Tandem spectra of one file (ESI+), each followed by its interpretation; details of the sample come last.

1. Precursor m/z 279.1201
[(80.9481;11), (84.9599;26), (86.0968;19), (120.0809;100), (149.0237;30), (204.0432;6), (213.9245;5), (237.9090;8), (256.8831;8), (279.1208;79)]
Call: By mass alone: 120.0809 C8H10N+, 86.0968 C5H12N+. Commonly read as 120.0809 (phenylalanine immonium), 86.0968 (leucine or isoleucine immonium), though other structures fit. RT 109 s.

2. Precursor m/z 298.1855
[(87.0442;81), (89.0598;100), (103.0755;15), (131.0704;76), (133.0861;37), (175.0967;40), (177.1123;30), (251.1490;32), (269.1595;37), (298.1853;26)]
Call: Likely formula C12H24O7 ([M+NH4]+, ion C12H28NO7+). RT 112 s.
Peak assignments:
  298.1853 = precursor
  269.1595 = C11H25O7+ loss of CH3N
  251.1490 = C11H23O6+ loss of CH5NO
  177.1123 = C8H17O4+ loss of C4H11NO3
  133.0861 = C6H13O3+ loss of C6H15NO4
  131.0704 = C6H11O3+ loss of C6H17NO4
  103.0755 = C5H11O2+ loss of C7H17NO5
  89.0598 = C4H9O2+
  87.0442 = C4H7O2+

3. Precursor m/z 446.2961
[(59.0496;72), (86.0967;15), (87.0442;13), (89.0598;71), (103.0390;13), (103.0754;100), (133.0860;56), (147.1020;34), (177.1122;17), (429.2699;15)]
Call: Likely nonaethylene glycol monomethyl ether, COCCOCCOCCOCCOCCOCCOCCOCCOCCO (C19H40O10, [M+NH4]+). Class: Organooxygen compounds. RT 127 s.
Peak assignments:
  429.2699 = C19H41O10+ loss of NH3
  177.1122 = C8H17O4+
  147.1020 = C7H15O3+
  133.0860 = C6H13O3+
  103.0754 = C5H11O2+
  103.0390 = C4H7O3+
  89.0598 = C4H9O2+
  87.0442 = C4H7O2+
  59.0496 = C3H7O+
Structure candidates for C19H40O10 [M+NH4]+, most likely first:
  nonaethylene glycol monomethyl ether, COCCOCCOCCOCCOCCOCCOCCOCCOCCO (0.74)
  none of these (0.26)

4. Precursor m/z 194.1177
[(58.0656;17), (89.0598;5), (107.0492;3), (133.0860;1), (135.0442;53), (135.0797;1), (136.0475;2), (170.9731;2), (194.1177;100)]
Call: Likely formula C11H16NO2 ([M]+, ion C11H16NO2+). RT 114 s.
Peak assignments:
  194.1177 = precursor
  135.0442 = C8H7O2+ loss of C3H9N
  107.0492 = C7H7O+ loss of C4H9NO
  58.0656 = C3H8N+ loss of C8H8O2
Structure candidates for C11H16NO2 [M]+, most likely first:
  (4-carboxyphenyl)methyl-trimethylazanium, C[N+](C)(C)Cc1ccc(C(=O)O)cc1 (0.57)
  (3-carboxyphenyl)methyl-trimethylazanium, C[N+](C)(C)Cc1cccc(C(=O)O)c1 (0.06)
  none of these (0.37)

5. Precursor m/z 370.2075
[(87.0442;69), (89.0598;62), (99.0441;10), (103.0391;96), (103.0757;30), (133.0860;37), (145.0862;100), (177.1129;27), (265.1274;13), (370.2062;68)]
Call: Tentative composition C15H32NO9+. This scan alone may not settle the call. RT 112 s.
Peak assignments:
  370.2062 = precursor
  177.1129 = C8H17O4+ loss of C7H15NO5
  145.0862 = C7H13O3+
  133.0860 = C6H13O3+
  103.0757 = C5H11O2+
  103.0391 = C4H7O3+
  99.0441 = C5H7O2+
  89.0598 = C4H9O2+
  87.0442 = C4H7O2+

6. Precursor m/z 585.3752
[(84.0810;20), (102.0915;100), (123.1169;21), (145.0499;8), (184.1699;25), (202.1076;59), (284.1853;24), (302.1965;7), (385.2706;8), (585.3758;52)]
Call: Tentative composition C30H53N2O9+. RT 123 s.
Peak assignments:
  585.3758 = precursor
  385.2706 = C20H37N2O5+
  302.1965 = C15H28NO5+
  284.1853 = C15H26NO4+
  202.1076 = C9H16NO4+
  184.1699 = C11H22NO+
  145.0499 = C6H9O4+
  123.1169 = C9H15+
  102.0915 = C5H12NO+
  84.0810 = C5H10N+
Structure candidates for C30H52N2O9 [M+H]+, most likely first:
  CC1(C)CC(OC(=O)CCC(=O)OC2CC(C)(C)N(CCOC(=O)CCC(=O)O)C(C)(C)C2)CC(C)(C)N1CCO (in silico) (0.10)
  none of these (0.90)

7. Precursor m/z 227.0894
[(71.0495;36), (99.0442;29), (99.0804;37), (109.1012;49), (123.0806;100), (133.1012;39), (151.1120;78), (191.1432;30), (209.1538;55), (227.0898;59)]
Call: Likely formula C9H16O5 ([M+Na]+, ion C9H16NaO5+). This ion alone may not settle the call. RT 125 s.
Peak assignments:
  227.0898 = precursor
  123.0806 = C8H11O+ loss of CH5NaO4
  109.1012 = C8H13+ loss of CH3NaO5
  99.0804 = C6H11O+ loss of C3H5NaO4
  99.0442 = C5H7O2+ loss of C4H9NaO3
  71.0495 = C4H7O+ loss of C5H9NaO4

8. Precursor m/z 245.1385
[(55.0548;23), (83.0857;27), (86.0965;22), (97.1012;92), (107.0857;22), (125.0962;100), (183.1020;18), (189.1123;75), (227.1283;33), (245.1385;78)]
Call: Neutral losses: H2O to 227.1283, C6H10O5 to 83.0857. By mass alone: 125.0962 C8H13O+, 107.0857 C8H11+, 97.1012 C7H13+, 86.0965 C5H12N+, 83.0857 C6H11+, 55.0548 C4H7+. Commonly read as 86.0965 (leucine or isoleucine immonium), though other structures fit. RT 131 s.

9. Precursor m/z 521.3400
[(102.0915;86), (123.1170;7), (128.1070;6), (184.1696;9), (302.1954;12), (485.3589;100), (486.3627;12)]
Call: By mass alone: 128.1070 C7H14NO+, 123.1170 C9H15+, 102.0915 C5H12NO+. RT 113 s.

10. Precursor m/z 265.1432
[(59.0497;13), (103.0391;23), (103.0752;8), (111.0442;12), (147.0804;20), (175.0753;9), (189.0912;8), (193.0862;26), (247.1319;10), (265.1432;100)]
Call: Neutral losses: H2O to 247.1319. Formula candidates: C15H21O4+ (score 0.85, explains 78%). Assuming C15H21O4+: main product ions: 193.0862 C11H13O3+, 189.0912 C12H13O2+, 175.0753 C11H11O2+, 147.0804 C10H11O+, 111.0442 C6H7O2+, 103.0752 C5H11O2+, 103.0391 C4H7O3+, 59.0497 C3H7O+. RT 113 s.

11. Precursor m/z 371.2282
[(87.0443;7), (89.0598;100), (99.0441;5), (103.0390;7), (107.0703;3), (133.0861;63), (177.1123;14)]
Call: Likely Octaethylene glycol, OCCOCCOCCOCCOCCOCCOCCOCCO (C16H34O9, [M+H]+). Class: Organooxygen compounds. RT 109 s.
Peak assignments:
  177.1123 = C8H17O4+ loss of C8H18O5
  133.0861 = C6H13O3+
  103.0390 = C4H7O3+
  99.0441 = C5H7O2+
  89.0598 = C4H9O2+
  87.0443 = C4H7O2+
Structure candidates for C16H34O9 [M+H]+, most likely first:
  Octaethylene glycol, OCCOCCOCCOCCOCCOCCOCCOCCO (0.73)
  none of these (0.27)

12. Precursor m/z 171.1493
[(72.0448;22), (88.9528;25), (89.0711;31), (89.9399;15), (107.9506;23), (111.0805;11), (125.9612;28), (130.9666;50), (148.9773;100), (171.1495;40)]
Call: Tentative composition C9H19N2O+. Much of the strong signal is not assigned to this ion. RT 109 s.

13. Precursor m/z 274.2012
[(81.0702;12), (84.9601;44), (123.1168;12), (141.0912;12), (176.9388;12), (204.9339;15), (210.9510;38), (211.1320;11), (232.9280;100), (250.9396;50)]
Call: Reads as inorganic or metal-containing ion. RT 128 s.

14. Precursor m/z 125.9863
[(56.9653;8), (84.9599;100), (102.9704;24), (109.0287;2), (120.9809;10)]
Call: Probably not a sample metabolite as such: calcium adduct ion, CaC3H4NO2+. RT 118 s.

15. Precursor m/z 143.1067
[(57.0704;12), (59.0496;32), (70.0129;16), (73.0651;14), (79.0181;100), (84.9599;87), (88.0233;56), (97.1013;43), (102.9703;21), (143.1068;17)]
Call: Likely formula C8H14O2 ([M+H]+, ion C8H15O2+). Much of the strong signal is not assigned to this ion. RT 129 s.

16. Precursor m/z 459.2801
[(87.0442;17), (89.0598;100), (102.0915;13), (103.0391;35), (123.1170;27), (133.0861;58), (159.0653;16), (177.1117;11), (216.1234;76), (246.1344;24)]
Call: Likely decaethylene glycol, OCCOCCOCCOCCOCCOCCOCCOCCOCCOCCO (C20H42O11, [M+H]+). Class: Organooxygen compounds. RT 119 s.
Peak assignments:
  177.1117 = C8H17O4+
  159.0653 = C7H11O4+
  133.0861 = C6H13O3+
  123.1170 = C9H15+
  103.0391 = C4H7O3+
  89.0598 = C4H9O2+
  87.0442 = C4H7O2+
Structure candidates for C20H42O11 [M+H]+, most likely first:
  decaethylene glycol, OCCOCCOCCOCCOCCOCCOCCOCCOCCOCCO (0.75)
  none of these (0.25)

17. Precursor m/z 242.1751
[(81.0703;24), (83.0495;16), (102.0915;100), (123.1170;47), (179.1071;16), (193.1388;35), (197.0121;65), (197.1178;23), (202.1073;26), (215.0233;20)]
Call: Tentative composition C13H24NO3+. RT 133 s.
Peak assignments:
  197.1178 = C11H17O3+ loss of C2H7N
  179.1071 = C11H15O2+ loss of C2H9NO
  123.1170 = C9H15+ loss of C4H9NO3
  83.0495 = C5H7O+ loss of C8H17NO2
  81.0703 = C6H9+ loss of C7H15NO3

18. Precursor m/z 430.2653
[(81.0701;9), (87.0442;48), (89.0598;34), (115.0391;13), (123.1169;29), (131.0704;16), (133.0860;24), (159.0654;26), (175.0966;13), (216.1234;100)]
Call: Tentative composition C18H40NO10+. This scan alone may not settle the call. RT 133 s.
Peak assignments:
  216.1234 = C10H18NO4+
  175.0966 = C8H15O4+
  159.0654 = C7H11O4+
  133.0860 = C6H13O3+
  131.0704 = C6H11O3+
  123.1169 = C9H15+
  115.0391 = C5H7O3+
  89.0598 = C4H9O2+
  87.0442 = C4H7O2+
  81.0701 = C6H9+

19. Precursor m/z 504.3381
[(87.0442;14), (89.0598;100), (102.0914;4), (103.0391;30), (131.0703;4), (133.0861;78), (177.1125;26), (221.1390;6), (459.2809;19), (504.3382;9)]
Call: Tentatively CCOCCOCCOCCOCCOCCOCCOCCOCCOCCOCCO (C22H46O11, [M+NH4]+). Class: Organooxygen compounds. RT 119 s.
Peak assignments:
  504.3382 = precursor
  459.2809 = C20H43O11+ loss of C2H7N
  221.1390 = C10H21O5+
  177.1125 = C8H17O4+
  133.0861 = C6H13O3+
  131.0703 = C6H11O3+
  103.0391 = C4H7O3+
  89.0598 = C4H9O2+
  87.0442 = C4H7O2+
Structure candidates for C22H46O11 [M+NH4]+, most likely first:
  CCOCCOCCOCCOCCOCCOCCOCCOCCOCCOCCO (0.63)
  OCCOCCOCCOCCOCCCCOCCOCCOCCOCCOCCO (0.03)
  none of these (0.34)

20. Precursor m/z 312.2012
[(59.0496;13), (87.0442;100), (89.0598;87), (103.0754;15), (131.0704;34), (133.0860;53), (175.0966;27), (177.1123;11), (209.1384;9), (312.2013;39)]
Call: Likely formula C13H26O7 ([M+NH4]+, ion C13H30NO7+). RT 112 s.
Peak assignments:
  312.2013 = precursor
  209.1384 = C9H21O5+ loss of C4H9NO2
  177.1123 = C8H17O4+ loss of C5H13NO3
  133.0860 = C6H13O3+ loss of C7H17NO4
  131.0704 = C6H11O3+ loss of C7H19NO4
  103.0754 = C5H11O2+
  89.0598 = C4H9O2+
  87.0442 = C4H7O2+
  59.0496 = C3H7O+
Structure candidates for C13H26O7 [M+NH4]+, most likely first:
  COCCOCCOCCOCCOCCC(=O)OC (0.29)
  OCCOCCOCCOCCOCCOCC1CO1 (0.04)
  COCCOCCOCCOCCOCCOCC=O (0.04)
  none of these (0.63)

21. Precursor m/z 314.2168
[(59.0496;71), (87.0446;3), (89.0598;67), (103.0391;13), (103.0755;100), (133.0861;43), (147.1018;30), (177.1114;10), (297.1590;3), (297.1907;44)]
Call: Likely hexaethylene glycol monomethyl ether, COCCOCCOCCOCCOCCOCCO (C13H28O7, [M+NH4]+). Class: Organooxygen compounds. RT 110 s.
Peak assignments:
  297.1907 = C13H29O7+ loss of NH3
  147.1018 = C7H15O3+ loss of C6H17NO4
  133.0861 = C6H13O3+ loss of C7H19NO4
  103.0755 = C5H11O2+
  103.0391 = C4H7O3+
  89.0598 = C4H9O2+
  59.0496 = C3H7O+
Structure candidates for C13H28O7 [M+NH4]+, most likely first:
  hexaethylene glycol monomethyl ether, COCCOCCOCCOCCOCCOCCO (0.78)
  none of these (0.22)

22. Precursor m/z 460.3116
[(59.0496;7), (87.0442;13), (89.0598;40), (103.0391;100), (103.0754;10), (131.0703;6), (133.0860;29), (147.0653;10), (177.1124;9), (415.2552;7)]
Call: Likely formula C20H42O10 ([M+NH4]+, ion C20H46NO10+). Class: Organooxygen compounds. RT 114 s.
Peak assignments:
  415.2552 = C18H39O10+ loss of C2H7N
  177.1124 = C8H17O4+
  147.0653 = C6H11O4+
  133.0860 = C6H13O3+
  131.0703 = C6H11O3+
  103.0754 = C5H11O2+
  103.0391 = C4H7O3+
  89.0598 = C4H9O2+
  87.0442 = C4H7O2+
  59.0496 = C3H7O+
Structure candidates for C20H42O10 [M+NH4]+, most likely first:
  PEG-10EO, CCOCCOCCOCCOCCOCCOCCOCCOCCOCCO (0.12)
  none of these (0.88)

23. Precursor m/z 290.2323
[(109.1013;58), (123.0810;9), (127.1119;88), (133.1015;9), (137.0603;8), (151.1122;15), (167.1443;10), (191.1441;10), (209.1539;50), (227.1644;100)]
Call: Tentative composition C15H32NO4+. RT 132 s.
Peak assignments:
  227.1644 = C13H23O3+ loss of C2H9NO
  209.1539 = C13H21O2+ loss of C2H11NO2
  191.1441 = C13H19O+ loss of C2H13NO3
  151.1122 = C10H15O+ loss of C5H17NO3
  137.0603 = C8H9O2+ loss of C7H23NO2
  133.1015 = C10H13+ loss of C5H19NO4
  127.1119 = C8H15O+ loss of C7H17NO3
  123.0810 = C8H11O+ loss of C7H21NO3
  109.1013 = C8H13+ loss of C7H19NO4

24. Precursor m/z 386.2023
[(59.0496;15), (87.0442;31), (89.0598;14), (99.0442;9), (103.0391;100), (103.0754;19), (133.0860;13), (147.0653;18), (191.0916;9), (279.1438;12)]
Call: Likely COC(=O)COCCOCCOCCOCCOCCOCC(=O)O (C15H28O10, [M+NH4]+). Class: Carboxylic acids and derivatives. RT 120 s.
Peak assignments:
  279.1438 = C12H23O7+ loss of C3H9NO3
  191.0916 = C8H15O5+ loss of C7H17NO5
  147.0653 = C6H11O4+
  133.0860 = C6H13O3+
  103.0754 = C5H11O2+
  103.0391 = C4H7O3+
  99.0442 = C5H7O2+
  89.0598 = C4H9O2+
  87.0442 = C4H7O2+
  59.0496 = C3H7O+
Structure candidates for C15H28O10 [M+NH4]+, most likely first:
  COC(=O)COCCOCCOCCOCCOCCOCC(=O)O (0.71)
  none of these (0.29)

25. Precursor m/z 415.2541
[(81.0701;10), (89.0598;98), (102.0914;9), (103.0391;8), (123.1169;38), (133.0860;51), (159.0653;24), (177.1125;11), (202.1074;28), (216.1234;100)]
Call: The ion is C18H39O10+. Class: Organooxygen compounds. RT 114 s.
Peak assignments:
  177.1125 = C8H17O4+
  159.0653 = C7H11O4+
  133.0860 = C6H13O3+
  123.1169 = C9H15+
  103.0391 = C4H7O3+
  89.0598 = C4H9O2+
  81.0701 = C6H9+

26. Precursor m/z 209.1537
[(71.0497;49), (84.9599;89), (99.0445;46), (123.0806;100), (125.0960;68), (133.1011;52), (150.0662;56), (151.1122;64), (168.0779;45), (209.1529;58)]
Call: Likely formula C13H20O2 ([M+H]+, ion C13H21O2+). RT 121 s.
Peak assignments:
  209.1529 = precursor
  151.1122 = C10H15O+ loss of C3H6O
  133.1011 = C10H13+ loss of C3H8O2
  125.0960 = C8H13O+ loss of C5H8O
  123.0806 = C8H11O+ loss of C5H10O
  99.0445 = C5H7O2+ loss of C8H14
  71.0497 = C4H7O+ loss of C9H14O
Structure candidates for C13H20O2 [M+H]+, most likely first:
  CC(=O)C=CC12OC1(C)CCCC2(C)C (0.11)
  3,5,5-trimethyl-4-(3-oxobutyl)cyclohex-2-en-1-one, CC(=O)CCC1C(C)=CC(=O)CC1(C)C (0.09)
  none of these (0.80)

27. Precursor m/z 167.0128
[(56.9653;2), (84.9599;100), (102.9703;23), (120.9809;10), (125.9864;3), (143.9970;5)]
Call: Reads as inorganic or metal-containing ion. RT 117 s.

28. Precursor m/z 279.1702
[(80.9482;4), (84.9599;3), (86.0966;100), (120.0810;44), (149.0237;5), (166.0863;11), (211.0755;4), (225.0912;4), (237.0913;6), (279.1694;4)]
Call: [M+H]+ of C15H22N2O3; a weak lead is H-Leu-Phe-OH, CC(C)CC(N)C(=O)NC(Cc1ccccc1)C(=O)O or something close to it. Class: Carboxylic acids and derivatives. RT 120 s.
Peak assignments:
  279.1694 = precursor
  166.0863 = C9H12NO2+ loss of C6H11NO
  149.0237 = C8H5O3+ loss of C7H18N2
  120.0810 = C8H10N+ loss of C7H13NO3
  86.0966 = C5H12N+ loss of C10H11NO3
Structure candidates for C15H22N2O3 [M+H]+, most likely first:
  H-Leu-Phe-OH, CC(C)CC(N)C(=O)NC(Cc1ccccc1)C(=O)O (0.52)
  H-Ile-Phe, CCC(C)C(N)C(=O)NC(Cc1ccccc1)C(=O)O (0.06)
  none of these (0.42)

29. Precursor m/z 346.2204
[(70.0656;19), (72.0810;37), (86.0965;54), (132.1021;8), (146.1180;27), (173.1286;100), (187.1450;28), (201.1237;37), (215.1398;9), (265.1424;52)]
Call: By mass alone: 173.1286 C8H17N2O2+, 146.1180 C7H16NO2+, 132.1021 C6H14NO2+, 86.0965 C5H12N+, 72.0810 C4H10N+, 70.0656 C4H8N+. Commonly read as 86.0965 (leucine or isoleucine immonium), 70.0656 (proline immonium), though other structures fit. RT 128 s.

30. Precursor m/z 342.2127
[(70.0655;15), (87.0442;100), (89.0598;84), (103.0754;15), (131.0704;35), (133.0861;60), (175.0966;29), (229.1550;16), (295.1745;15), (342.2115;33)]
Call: Tentative composition C14H32NO8+. RT 120 s.
Peak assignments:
  342.2115 = precursor
  295.1745 = C13H27O7+ loss of CH5NO
  175.0966 = C8H15O4+ loss of C6H17NO4
  133.0861 = C6H13O3+
  131.0704 = C6H11O3+
  103.0754 = C5H11O2+
  89.0598 = C4H9O2+
  87.0442 = C4H7O2+
  70.0655 = C4H8N+
Structure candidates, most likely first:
  formylmethyl hexaethylene glycol, O=CCOCCOCCOCCOCCOCCOCCO as [M+NH4]+ (0.30)
  NOCCOCCOCCOCCOCCOCCOCCO as [M+H]+ (0.10)
  COC(=O)CCOCCOCCOCCOCCOCCO as [M+NH4]+ (0.04)
  none of these (0.56)

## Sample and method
Source given for the study: environmental samples
Instrument: Q Exactive
Preparation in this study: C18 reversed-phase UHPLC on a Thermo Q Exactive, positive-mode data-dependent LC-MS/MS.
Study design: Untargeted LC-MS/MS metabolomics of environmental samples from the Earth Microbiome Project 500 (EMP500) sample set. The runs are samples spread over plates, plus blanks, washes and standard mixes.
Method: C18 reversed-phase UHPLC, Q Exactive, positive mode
Dataset: EMP 500 Metabolomics
Tags: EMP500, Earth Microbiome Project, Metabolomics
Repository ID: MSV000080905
